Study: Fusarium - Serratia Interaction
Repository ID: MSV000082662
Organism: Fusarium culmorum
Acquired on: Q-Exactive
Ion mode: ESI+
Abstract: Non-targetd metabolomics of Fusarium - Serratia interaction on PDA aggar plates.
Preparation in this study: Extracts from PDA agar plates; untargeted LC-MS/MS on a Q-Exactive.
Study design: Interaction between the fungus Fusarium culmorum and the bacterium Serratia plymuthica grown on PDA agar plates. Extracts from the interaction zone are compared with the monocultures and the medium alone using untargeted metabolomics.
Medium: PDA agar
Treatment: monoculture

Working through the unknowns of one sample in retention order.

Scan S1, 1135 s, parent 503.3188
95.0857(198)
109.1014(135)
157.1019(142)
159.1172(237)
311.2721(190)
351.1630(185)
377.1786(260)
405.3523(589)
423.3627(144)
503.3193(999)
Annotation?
Losses from the precursor: SO3 to 423.3627. Fragments with one fitting formula: 159.1172 C12H15+, 157.1019 C12H13+, 109.1014 C8H13+, 95.0857 C7H11+. Tentative formulas, best first: C30H47O4S+ (94% of fragment height). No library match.

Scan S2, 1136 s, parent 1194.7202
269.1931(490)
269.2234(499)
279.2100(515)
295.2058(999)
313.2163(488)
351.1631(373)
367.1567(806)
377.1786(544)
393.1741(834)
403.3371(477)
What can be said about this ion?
No formula scored well. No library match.

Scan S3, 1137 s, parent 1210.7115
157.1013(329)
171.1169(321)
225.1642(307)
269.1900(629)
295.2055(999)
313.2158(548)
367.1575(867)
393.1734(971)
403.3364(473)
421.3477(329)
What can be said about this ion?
Fragments with one fitting formula: 171.1169 C13H15+, 157.1013 C12H13+. No formula scored well. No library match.

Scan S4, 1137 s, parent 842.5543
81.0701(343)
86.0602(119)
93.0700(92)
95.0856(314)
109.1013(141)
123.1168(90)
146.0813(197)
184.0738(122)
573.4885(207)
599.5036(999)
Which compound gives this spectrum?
C45H81NO11P+; most likely C45H80NO11P as [M+H]+. No structure assigned.

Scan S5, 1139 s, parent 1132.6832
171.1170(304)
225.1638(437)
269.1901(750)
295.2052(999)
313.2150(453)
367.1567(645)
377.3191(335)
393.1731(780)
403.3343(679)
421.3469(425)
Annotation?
Fragments with one fitting formula: 171.1170 C13H15+. No formula scored well. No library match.

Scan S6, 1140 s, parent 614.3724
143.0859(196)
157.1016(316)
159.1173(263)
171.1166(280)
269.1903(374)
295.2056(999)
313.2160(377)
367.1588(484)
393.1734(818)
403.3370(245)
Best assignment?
Fragments with one fitting formula: 171.1166 C13H15+, 159.1173 C12H15+, 157.1016 C12H13+, 143.0859 C11H11+. No formula scored well. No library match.

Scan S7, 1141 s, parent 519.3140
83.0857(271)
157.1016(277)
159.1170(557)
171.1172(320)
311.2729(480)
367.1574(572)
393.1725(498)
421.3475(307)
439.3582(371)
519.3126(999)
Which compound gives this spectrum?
Losses from the precursor: SO3 to 439.3582. Fragments with one fitting formula: 171.1172 C13H15+, 159.1170 C12H15+, 157.1016 C12H13+, 83.0857 C6H11+. Tentative formulas, best first: C30H47O5S+ (96% of fragment height); C32H44N2O2P+ (89% of fragment height). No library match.

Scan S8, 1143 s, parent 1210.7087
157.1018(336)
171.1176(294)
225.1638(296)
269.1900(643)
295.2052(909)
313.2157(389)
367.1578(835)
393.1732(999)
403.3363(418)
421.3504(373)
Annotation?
Fragments with one fitting formula: 171.1176 C13H15+, 157.1018 C12H13+. No formula scored well. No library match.

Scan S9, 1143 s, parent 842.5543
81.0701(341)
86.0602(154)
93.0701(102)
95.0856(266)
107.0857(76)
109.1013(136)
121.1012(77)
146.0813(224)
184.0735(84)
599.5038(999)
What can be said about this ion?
C45H81NO11P+; most likely C45H80NO11P as [M+H]+. No structure assigned.

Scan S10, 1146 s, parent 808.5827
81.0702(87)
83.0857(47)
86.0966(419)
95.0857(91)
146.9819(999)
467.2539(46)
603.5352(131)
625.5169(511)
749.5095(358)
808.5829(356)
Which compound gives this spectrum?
Losses from the precursor: C3H9N to 749.5095. C44H84NNaO8P+; most likely C44H84NO8P as [M+Na]+. No structure assigned. Likely class: Glycerophospholipids.

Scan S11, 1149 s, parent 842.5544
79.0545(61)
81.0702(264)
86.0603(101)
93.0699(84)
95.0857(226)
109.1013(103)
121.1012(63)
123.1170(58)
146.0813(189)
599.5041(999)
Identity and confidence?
Assigned ions: 599.5041 C39H67O4+, 146.0813 C6H12NO3+, 95.0857 C7H11+, 81.0702 C6H9+. C45H81NO11P+; most likely C45H80NO11P as [M+H]+. No structure assigned.

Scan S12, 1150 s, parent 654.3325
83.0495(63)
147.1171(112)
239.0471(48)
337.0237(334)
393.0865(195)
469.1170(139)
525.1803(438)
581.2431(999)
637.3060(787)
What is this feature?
Losses from the precursor: NH3 to 637.3060. [M+NH4]+ of C33H50O8P2; best candidate, uncertain: CC(C)(C)c1ccc(OP2(=O)OCC3(CO2)COP(=O)(Oc2ccc(C(C)(C)C)cc2C(C)(C)C)OC3)c(C(C)(C)C)c1. Likely class: Organic phosphoric acids and derivatives.
Candidates for C33H50O8P2 [M+NH4]+, with the chance of each: CC(C)(C)c1ccc(OP2(=O)OCC3(CO2)COP(=O)(Oc2ccc(C(C)(C)C)cc2C(C)(C)C)OC3)c(C(C)(C)C)c1 66%; something else 34%

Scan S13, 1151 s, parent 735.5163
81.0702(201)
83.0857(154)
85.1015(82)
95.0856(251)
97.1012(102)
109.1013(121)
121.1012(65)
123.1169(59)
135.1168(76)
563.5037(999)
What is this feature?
Best ion formula, uncertain: C39H76O10P+.

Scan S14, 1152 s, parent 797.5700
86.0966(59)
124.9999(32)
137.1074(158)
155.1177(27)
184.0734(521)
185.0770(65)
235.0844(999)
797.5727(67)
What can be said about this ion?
Fragments with one fitting formula: 137.1074 C8H13N2+, 86.0966 C5H12N+. No formula scored well. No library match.

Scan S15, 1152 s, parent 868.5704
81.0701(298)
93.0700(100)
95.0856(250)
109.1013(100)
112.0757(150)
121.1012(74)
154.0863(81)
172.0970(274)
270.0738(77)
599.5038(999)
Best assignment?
C47H83NO11P+; most likely C47H82NO11P as [M+H]+. No structure assigned.
